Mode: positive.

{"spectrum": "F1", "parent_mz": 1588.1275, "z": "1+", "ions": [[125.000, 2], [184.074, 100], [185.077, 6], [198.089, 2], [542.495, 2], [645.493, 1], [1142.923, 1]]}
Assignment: Best ion formula, uncertain: C90H161N2O16P2+. RT = 8.4 min CE 27.5.

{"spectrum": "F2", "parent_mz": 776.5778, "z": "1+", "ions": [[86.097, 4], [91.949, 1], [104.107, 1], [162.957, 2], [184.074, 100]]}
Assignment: Fragment formulas: 184.074 C5H15NO4P+, 86.097 C5H12N+. Likely the lipid PC 34:1;O (C42H82NO9P, [M+H]+). RT = 8.6 min CE 27.5.

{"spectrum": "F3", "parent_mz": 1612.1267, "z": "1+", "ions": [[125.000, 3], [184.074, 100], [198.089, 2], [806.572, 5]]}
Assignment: Likely the lipid PC 38:6 (C46H80NO8P, [2M+H]+). This ion alone may not settle the call. RT = 8.4 min CE 27.5.

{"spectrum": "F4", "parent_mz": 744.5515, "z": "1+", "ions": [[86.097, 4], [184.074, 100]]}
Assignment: C41H79NO8P+; most likely C41H78NO8P as [M+H]+. No structure assigned. Class: Glycerophospholipids. RT = 8.4 min CE 27.5.

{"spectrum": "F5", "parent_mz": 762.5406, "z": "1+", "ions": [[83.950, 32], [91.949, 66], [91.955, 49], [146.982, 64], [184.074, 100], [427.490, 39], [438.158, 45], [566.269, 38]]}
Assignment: Tentatively the lipid PC 36:5 (C44H78NO8P, [M+H-H2O]+). Much of the strong signal is not assigned to this ion. RT = 8.4 min CE 27.5.

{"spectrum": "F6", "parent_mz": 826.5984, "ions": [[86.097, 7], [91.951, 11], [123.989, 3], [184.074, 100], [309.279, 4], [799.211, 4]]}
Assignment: Likely the lipid PC 38:4;O (C46H84NO9P, [M+H]+). A better scan would help confirm this. RT = 8.4 min CE 27.5.

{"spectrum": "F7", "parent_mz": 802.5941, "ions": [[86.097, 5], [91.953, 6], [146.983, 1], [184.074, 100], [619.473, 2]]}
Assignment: Likely the lipid PC 36:2;O (C44H84NO9P, [M+H]+). A better scan would help confirm this. RT = 8.6 min CE 27.5.

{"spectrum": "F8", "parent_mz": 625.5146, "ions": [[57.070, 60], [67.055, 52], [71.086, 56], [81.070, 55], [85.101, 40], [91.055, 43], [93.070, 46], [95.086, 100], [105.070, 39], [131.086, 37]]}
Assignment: Fragment formulas: 95.086 C7H11+, 93.070 C7H9+, 81.070 C6H9+, 71.086 C5H11+, 67.055 C5H7+, 57.070 C4H9+. C41H69O4+; most likely C41H70O5 as [M+H-H2O]+. No structure assigned. Class: Glycerolipids. RT = 8.5 min CE 27.5.

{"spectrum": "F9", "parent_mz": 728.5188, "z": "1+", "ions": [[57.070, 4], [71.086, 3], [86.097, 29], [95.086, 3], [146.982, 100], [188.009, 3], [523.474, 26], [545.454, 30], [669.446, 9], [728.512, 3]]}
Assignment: Peaks explained: 146.982 C2H5NaO4P+, 86.097 C5H12N+. C38H76NNaO8P+; most likely C38H76NO8P as [M+Na]+. No structure assigned. RT = 8.6 min CE 27.5.

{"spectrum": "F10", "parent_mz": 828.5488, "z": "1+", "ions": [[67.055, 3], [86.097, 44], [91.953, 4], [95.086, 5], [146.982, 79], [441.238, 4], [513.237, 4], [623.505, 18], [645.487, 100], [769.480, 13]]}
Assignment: Losses from the precursor: C3H9N to 769.480. Fragment formulas: 146.982 C2H5NaO4P+, 86.097 C5H12N+. C46H80NNaO8P+; most likely C46H80NO8P as [M+Na]+. No structure assigned. Class: Glycerophospholipids. RT = 8.4 min CE 27.5.

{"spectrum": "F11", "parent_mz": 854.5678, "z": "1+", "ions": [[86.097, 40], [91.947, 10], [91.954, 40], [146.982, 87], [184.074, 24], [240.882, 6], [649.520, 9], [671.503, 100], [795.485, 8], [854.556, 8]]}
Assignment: Peaks explained: 146.982 C2H5NaO4P+, 86.097 C5H12N+. C48H82NNaO8P+; most likely C48H82NO8P as [M+Na]+. No structure assigned. RT = 8.4 min CE 27.5.

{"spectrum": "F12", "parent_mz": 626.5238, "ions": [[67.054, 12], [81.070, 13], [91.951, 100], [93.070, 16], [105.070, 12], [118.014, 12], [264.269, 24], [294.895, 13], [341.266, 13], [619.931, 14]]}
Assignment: The ion is C41H69O4+. What was isolated is the M+1 isotope of that ion. RT = 8.4 min CE 27.5.

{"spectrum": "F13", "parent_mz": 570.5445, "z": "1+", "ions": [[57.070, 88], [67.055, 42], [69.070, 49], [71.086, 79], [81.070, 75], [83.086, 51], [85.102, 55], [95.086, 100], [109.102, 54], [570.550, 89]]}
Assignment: Ranked ion formulas (unconfirmed): C35H72NO4+, score 0.84. Under C35H72NO4+: fragment formulas: 95.086 C7H11+, 57.070 C4H9+. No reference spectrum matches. RT = 8.5 min CE 27.5.

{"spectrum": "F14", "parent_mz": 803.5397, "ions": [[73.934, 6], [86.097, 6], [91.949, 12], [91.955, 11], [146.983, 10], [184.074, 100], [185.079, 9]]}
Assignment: Best ion formula, uncertain: C44H78NNaO8P+. What was isolated is the M+1 isotope of that ion. RT = 8.4 min CE 27.5.

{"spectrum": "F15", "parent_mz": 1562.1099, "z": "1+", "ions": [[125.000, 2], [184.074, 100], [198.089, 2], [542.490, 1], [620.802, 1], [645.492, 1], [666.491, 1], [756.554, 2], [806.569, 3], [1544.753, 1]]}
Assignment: Best ion formula, uncertain: C86H160N2NaO16P2+. RT = 8.4 min CE 27.5.

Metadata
MS platform: Thermo Q Exactive Orbitrap
Run type: pooled QC
This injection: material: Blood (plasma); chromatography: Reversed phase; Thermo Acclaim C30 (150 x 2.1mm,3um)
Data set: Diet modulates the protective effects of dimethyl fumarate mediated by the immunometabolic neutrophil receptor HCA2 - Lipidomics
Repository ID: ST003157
